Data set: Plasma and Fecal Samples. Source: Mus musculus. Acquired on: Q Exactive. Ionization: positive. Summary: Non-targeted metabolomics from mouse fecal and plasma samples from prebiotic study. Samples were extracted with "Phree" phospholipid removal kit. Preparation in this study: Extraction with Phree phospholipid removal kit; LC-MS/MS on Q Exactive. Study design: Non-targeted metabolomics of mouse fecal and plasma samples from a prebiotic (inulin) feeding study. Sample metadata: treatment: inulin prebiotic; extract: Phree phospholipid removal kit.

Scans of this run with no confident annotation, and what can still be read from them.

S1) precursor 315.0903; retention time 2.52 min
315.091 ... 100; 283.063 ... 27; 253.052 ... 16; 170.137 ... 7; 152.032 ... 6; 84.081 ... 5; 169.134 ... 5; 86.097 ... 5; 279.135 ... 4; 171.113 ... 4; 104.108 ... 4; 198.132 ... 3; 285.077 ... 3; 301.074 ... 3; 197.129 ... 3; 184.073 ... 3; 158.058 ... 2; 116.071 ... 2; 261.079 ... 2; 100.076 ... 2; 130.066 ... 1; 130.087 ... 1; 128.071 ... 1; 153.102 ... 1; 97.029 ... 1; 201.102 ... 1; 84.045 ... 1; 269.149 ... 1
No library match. Formula: undetermined. By mass alone: 130.066 C9H8N+, 104.108 C5H14NO+, 100.076 C5H10NO+, 86.097 C5H12N+, 84.081 C5H10N+. Commonly read as 84.081 (lysine or pipecolate immonium), though other structures fit.

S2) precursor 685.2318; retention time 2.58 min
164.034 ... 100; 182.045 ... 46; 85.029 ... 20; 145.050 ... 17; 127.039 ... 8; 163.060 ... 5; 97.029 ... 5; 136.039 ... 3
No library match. Candidate ion formulas, none certain: C26H41N2O19+ (score 0.23, explains 100%). By mass alone: 127.039 C6H7O3+, 97.029 C5H5O2+, 85.029 C4H5O2+.

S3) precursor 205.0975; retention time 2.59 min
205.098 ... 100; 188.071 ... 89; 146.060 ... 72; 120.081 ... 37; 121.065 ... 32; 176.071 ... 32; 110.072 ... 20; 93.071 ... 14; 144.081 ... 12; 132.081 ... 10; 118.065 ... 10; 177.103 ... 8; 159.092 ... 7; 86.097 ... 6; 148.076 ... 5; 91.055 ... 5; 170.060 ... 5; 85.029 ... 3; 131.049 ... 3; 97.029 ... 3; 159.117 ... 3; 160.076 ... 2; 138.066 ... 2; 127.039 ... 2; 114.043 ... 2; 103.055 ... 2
Best ion formula, uncertain: C11H13N2O2+. This spectrum alone may not be enough to confirm it.
Peak formulas, by exact mass: m/z 91.055 C7H7+; m/z 93.071 C7H9+; m/z 118.065 C8H8N+ loss of C3H5NO2; m/z 120.081 C8H10N+ loss of C3H3NO2; m/z 121.065 C8H9O+ loss of C3H4N2O; m/z 132.081 C9H10N+ loss of C2H3NO2; m/z 144.081 C10H10N+ loss of CH3NO2; m/z 146.060 C9H8NO+ loss of C2H5NO; m/z 148.076 C9H10NO+ loss of C2H3NO; m/z 159.092 C10H11N2+ loss of CH2O2; m/z 170.060 C11H8NO+ loss of H2O + NH3; m/z 176.071 C10H10NO2+ loss of CH3N; m/z 177.103 C10H13N2O+ loss of CO; m/z 188.071 C11H10NO2+ loss of NH3; m/z 205.098 C11H13N2O2+ precursor

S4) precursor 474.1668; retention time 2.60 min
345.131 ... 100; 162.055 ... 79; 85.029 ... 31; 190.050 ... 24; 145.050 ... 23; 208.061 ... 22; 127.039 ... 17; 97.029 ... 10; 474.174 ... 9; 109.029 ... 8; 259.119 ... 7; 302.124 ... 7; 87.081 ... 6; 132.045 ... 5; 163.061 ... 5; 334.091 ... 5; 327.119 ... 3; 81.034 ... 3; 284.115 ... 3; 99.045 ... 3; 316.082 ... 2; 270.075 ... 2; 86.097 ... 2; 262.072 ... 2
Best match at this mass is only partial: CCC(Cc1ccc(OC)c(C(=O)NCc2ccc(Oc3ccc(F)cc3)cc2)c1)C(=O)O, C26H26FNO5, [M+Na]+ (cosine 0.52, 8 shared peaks). Formula: undetermined. By mass alone: 127.039 C6H7O3+, 109.029 C6H5O2+, 97.029 C5H5O2+, 87.081 C5H11O+, 85.029 C4H5O2+.

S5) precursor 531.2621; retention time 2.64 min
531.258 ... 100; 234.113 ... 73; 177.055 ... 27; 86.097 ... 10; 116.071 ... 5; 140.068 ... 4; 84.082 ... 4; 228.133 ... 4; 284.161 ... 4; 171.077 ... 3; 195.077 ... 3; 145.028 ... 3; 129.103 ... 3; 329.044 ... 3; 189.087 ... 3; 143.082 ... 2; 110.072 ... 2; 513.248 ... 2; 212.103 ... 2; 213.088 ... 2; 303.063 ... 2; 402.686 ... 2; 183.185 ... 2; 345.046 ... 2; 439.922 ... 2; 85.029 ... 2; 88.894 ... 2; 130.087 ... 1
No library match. Formula: undetermined. By mass alone: 116.071 C5H10NO2+, 86.097 C5H12N+, 84.082 C5H10N+.

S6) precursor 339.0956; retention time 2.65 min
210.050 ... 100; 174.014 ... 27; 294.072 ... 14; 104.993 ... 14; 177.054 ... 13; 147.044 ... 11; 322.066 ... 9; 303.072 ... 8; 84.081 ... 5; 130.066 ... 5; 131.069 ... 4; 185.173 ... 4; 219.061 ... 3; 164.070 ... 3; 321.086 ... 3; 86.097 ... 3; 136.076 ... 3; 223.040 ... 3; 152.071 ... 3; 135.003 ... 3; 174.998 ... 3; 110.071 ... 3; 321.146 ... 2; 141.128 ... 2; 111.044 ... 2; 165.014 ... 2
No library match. Candidate ion formulas, none certain: C13H15N4O7+ (score 0.21, explains 79%). By mass alone: 84.081 C5H10N+.

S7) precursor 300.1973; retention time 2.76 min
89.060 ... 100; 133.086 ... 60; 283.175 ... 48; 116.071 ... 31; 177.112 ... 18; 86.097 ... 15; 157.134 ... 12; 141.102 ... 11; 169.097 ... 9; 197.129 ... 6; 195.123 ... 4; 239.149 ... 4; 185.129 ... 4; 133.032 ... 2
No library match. Formula: undetermined. By mass alone: 116.071 C5H10NO2+, 89.060 C4H9O2+, 86.097 C5H12N+. Commonly read as 89.060 (polyethylene glycol unit), though other structures fit.

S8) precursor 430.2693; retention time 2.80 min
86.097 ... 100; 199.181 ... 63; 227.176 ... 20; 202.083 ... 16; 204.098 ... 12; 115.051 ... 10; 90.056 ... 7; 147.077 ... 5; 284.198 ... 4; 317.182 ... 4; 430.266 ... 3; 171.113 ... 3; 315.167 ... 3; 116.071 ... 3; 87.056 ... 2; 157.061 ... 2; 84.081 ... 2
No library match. Formula: undetermined. By mass alone: 147.077 C5H11N2O3+, 115.051 C4H7N2O2+, 90.056 C3H8NO2+, 86.097 C5H12N+. Commonly read as 86.097 (leucine or isoleucine immonium), though other structures fit.

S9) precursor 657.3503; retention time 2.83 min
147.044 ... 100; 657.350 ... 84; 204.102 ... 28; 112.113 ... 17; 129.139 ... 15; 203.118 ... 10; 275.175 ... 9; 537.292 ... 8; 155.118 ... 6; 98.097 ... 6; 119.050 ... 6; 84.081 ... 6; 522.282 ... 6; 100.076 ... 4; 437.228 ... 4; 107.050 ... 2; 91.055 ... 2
Best ion formula, uncertain: C34H49N4O9+.
Peak formulas, by exact mass: m/z 84.081 C5H10N+; m/z 98.097 C6H12N+; m/z 100.076 C5H10NO+; m/z 112.113 C7H14N+; m/z 119.050 C8H7O+; m/z 129.139 C7H17N2+; m/z 147.044 C9H7O2+; m/z 155.118 C8H15N2O+; m/z 203.118 C12H15N2O+; m/z 204.102 C12H14NO2+; m/z 275.175 C16H23N2O2+; m/z 522.282 C26H40N3O8+; m/z 537.292 C26H41N4O8+; m/z 657.350 C34H49N4O9+ precursor
Structure candidates for C34H48N4O9 [M+H]+, most likely first: 0.11 O=C1CC(c2ccc(O)cc2)NCCCNCCCCN(C(=O)C=Cc2ccc(OC3OC(CO)C(O)C(O)C3O)cc2)CCCN1 (in silico); 0.03 O=C1CC(c2ccc(OC3OC(CO)C(O)C(O)C3O)cc2)NCCCNCCCCN(C(=O)C=Cc2ccc(O)cc2)CCCN1 (in silico); 0.86 other

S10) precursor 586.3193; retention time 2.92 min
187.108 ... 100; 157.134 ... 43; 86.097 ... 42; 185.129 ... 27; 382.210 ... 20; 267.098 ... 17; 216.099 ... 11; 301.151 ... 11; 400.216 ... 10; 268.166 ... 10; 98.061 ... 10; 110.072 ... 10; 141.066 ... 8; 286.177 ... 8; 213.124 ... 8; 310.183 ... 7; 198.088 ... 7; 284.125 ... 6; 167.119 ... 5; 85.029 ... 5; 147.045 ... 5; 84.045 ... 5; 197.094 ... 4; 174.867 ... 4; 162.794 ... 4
C25H44N7O9+; most likely C25H43N7O9 as [M+H]+. No structure assigned. Likely class: Polypeptides.
Peak formulas, by exact mass: m/z 84.045 C4H6NO+; m/z 85.029 C4H5O2+; m/z 86.097 C5H12N+; m/z 98.061 C5H8NO+; m/z 110.072 C5H8N3+; m/z 141.066 C6H9N2O2+; m/z 147.045 C9H7O2+; m/z 157.134 C8H17N2O+; m/z 167.119 C9H15N2O+; m/z 185.129 C9H17N2O2+; m/z 187.108 C8H15N2O3+; m/z 198.088 C8H12N3O3+; m/z 213.124 C10H17N2O3+; m/z 216.099 C8H14N3O4+; m/z 268.166 C13H22N3O3+; m/z 310.183 C9H24N7O5+; m/z 400.216 C12H30N7O8+

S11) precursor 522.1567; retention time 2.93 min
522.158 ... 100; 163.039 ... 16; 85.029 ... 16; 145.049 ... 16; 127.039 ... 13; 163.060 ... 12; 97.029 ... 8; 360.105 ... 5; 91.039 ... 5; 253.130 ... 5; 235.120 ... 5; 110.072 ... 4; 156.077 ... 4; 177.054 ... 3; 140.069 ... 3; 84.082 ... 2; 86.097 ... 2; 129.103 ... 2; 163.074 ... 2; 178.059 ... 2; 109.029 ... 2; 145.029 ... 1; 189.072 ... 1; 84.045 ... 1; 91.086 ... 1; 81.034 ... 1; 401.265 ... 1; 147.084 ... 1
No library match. Candidate ion formulas, none certain: C19H28N3O14+ (score 0.20, explains 96%). Mass differences fit C6H10O5 to 360.105. By mass alone: 156.077 C6H10N3O2+, 129.103 C6H13N2O+, 127.039 C6H7O3+, 110.072 C5H8N3+, 109.029 C6H5O2+, 97.029 C5H5O2+, 91.086 C3H11N2O+, 91.039 C3H7O3+, 86.097 C5H12N+, 85.029 C4H5O2+, 84.082 C5H10N+, 84.045 C4H6NO+, 81.034 C5H5O+. Commonly read as 110.072 (histidine immonium), though other structures fit.

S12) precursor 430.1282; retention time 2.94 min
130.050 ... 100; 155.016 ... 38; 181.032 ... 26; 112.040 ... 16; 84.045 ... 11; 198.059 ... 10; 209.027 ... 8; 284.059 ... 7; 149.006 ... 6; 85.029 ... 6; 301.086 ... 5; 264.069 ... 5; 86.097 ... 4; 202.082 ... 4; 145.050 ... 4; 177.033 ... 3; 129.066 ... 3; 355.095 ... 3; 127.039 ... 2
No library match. Candidate ion formulas, none certain: C17H24N3O8S+ (score 0.53, explains 100%). The first would be C17H23N3O8S as [M+H]+. Assuming C17H24N3O8S+: fragments: 301.086 C12H17N2O5S+, 284.059 C12H14NO5S+, 264.069 C13H14NO3S+, 209.027 C10H9O3S+, 198.059 C9H12NO2S+, 181.032 C9H9O2S+, 155.016 C7H7O2S+, 149.006 C8H5OS+, 130.050 C5H8NO3+, 112.040 C5H6NO2+, 85.029 C4H5O2+, 84.045 C4H6NO+.

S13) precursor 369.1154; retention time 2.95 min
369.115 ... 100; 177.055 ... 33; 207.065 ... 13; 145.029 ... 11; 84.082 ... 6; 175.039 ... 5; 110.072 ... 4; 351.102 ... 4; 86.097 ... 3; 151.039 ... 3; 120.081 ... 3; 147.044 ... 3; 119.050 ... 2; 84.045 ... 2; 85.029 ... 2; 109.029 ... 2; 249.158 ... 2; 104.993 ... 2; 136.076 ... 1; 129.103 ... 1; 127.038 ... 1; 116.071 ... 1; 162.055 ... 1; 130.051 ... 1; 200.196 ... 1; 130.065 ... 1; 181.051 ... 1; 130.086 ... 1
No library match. Candidate ion formulas, none certain: C13H25N2O6S2+ (score 0.16, explains 90%). By mass alone: 120.081 C8H10N+, 86.097 C5H12N+, 85.029 C4H5O2+, 84.082 C5H10N+, 84.045 C4H6NO+. Commonly read as 84.082 (lysine or pipecolate immonium), though other structures fit.

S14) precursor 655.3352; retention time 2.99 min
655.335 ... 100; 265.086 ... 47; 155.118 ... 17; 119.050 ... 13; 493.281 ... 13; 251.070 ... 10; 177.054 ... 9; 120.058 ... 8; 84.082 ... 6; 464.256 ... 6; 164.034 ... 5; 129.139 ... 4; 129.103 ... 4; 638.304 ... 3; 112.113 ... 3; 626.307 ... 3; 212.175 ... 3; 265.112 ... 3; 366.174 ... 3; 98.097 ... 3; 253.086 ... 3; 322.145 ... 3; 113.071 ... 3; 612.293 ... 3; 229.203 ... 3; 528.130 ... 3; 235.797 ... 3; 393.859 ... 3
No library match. Formula: undetermined. By mass alone: 129.139 C7H17N2+, 129.103 C6H13N2O+, 113.071 C5H9N2O+, 112.113 C7H14N+, 98.097 C6H12N+, 84.082 C5H10N+.

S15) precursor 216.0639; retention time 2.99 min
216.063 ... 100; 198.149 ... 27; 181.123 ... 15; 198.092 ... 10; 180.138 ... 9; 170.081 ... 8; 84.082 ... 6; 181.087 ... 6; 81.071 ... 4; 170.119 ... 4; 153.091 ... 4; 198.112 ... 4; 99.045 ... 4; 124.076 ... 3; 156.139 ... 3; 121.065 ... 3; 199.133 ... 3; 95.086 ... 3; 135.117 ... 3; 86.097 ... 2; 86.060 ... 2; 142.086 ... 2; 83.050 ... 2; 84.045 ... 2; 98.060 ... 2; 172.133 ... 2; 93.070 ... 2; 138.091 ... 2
Best ion formula, uncertain: C10H11NNaO3+. Another ion of the same compound would help confirm this.

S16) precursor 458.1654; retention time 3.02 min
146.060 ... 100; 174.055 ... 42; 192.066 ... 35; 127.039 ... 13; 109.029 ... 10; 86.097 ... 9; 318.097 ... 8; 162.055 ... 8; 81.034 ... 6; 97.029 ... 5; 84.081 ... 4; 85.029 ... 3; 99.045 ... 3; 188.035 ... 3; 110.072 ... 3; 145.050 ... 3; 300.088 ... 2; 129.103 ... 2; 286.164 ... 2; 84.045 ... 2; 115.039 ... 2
Best ion formula, uncertain: C20H28NO11+.
Peak formulas, by exact mass: m/z 81.034 C5H5O+; m/z 84.081 C5H10N+; m/z 86.097 C5H12N+; m/z 97.029 C5H5O2+; m/z 109.029 C6H5O2+; m/z 127.039 C6H7O3+; m/z 146.060 C9H8NO+; m/z 162.055 C9H8NO2+; m/z 174.055 C10H8NO2+; m/z 192.066 C10H10NO3+

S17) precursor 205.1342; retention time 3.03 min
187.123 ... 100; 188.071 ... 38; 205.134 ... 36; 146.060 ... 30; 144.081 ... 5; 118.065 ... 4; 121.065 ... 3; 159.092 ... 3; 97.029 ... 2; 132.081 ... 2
C12H17N2O+; most likely C12H16N2O as [M+H]+. No structure assigned.
Peak formulas, by exact mass: m/z 144.081 C10H10N+ loss of C2H7NO; m/z 146.060 C9H8NO+ loss of C3H9N; m/z 187.123 C12H15N2+ loss of H2O; m/z 205.134 C12H17N2O+ precursor
Structure candidates for C12H16N2O [M+H]+, most likely first: 0.23 Psilocin, CN(C)CCc1c[nH]c2cccc(O)c12; 0.77 other

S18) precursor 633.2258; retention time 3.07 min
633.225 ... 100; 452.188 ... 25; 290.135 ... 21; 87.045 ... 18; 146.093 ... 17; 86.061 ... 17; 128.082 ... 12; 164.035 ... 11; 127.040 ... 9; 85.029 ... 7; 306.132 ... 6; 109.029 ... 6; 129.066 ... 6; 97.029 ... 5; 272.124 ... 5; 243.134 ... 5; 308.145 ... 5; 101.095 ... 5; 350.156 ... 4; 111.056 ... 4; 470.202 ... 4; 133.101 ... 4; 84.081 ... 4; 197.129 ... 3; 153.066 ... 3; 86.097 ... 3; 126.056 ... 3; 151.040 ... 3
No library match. Formula: undetermined. By mass alone: 146.093 C5H12N3O2+, 133.101 C10H13+, 129.066 C5H9N2O2+, 128.082 C5H10N3O+, 127.040 C6H7O3+, 126.056 C6H8NO2+, 111.056 C5H7N2O+, 109.029 C6H5O2+, 97.029 C5H5O2+, 87.045 C4H7O2+, 86.097 C5H12N+, 86.061 C4H8NO+, 85.029 C4H5O2+, 84.081 C5H10N+.

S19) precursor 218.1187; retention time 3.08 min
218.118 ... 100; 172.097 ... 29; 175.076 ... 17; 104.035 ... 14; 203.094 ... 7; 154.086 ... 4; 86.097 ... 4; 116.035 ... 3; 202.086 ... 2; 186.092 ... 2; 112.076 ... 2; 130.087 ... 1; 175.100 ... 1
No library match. Formula: undetermined. By mass alone: 112.076 C6H10NO+, 86.097 C5H12N+.
